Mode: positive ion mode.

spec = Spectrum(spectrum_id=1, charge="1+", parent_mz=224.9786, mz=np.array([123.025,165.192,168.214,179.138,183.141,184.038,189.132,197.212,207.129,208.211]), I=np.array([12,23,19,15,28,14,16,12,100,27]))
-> Not annotated. RT = 4959 s

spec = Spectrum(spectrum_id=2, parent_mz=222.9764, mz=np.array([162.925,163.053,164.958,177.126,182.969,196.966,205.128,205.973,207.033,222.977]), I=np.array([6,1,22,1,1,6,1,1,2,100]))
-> Likely inorganic or metal-containing ion. Confidence 0.80. RT = 4971 s

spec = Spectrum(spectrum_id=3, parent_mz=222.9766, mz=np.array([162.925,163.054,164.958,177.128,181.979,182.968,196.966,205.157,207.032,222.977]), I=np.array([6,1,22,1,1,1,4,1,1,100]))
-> Likely inorganic or metal-containing ion. Confidence 0.80. RT = 5102 s

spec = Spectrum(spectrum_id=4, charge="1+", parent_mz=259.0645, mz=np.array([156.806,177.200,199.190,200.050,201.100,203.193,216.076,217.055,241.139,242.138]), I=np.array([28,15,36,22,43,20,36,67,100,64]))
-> Neutral losses: C2H2O to 217.055. RT = 5123 s

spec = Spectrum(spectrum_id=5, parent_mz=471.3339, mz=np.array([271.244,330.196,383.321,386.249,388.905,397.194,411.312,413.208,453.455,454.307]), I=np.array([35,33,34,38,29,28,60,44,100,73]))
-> Neutral losses: NH3 to 454.307, C2H4O2 to 411.312. RT = 5189 s

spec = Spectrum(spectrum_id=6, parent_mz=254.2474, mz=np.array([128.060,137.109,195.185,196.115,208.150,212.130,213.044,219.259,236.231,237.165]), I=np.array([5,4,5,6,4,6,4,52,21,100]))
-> Composition C16H32NO+; not identified further. A better scan would help confirm this. Some main peaks are unassigned, so the spectrum may be mixed. RT = 5191 s

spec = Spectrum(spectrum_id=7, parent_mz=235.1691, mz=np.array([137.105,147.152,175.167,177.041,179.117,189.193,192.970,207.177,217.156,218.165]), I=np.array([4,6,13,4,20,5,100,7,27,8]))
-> Tentative composition C15H23O2+. Some main peaks are unassigned, so the spectrum may be mixed. RT = 5319 s

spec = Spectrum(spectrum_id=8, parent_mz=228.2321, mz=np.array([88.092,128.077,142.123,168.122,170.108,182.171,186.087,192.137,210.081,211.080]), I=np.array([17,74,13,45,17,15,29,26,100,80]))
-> Low-mass fragments fit 142.123 C8H16NO+. RT = 5404 s

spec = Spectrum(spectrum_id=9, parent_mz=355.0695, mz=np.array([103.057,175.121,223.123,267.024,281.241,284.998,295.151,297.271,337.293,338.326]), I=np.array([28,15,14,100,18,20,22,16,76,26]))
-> Likely siloxane background ion. A better scan would help confirm this. Confidence 0.93. RT = 5406 s

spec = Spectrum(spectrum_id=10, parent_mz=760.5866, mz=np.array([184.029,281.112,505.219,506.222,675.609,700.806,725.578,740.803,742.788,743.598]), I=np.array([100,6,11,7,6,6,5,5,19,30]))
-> Tentative composition C42H83NO8P+. A better scan would help confirm this. Confidence 0.61. RT = 5408 s.
Fragment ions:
  184.029: C8H9O3P+•

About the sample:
Organism: Homo sapiens
MS platform: LTQ Orbitrap Velos
Study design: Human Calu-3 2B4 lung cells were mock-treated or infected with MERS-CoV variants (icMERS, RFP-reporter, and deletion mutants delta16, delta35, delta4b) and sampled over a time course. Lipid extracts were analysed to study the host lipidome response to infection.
Sample metadata: treatment: MERS-CoV expressing RFP infection; method: lipidomics, positive mode; material: Calu-3 2B4 cells; time: 18 hours
Data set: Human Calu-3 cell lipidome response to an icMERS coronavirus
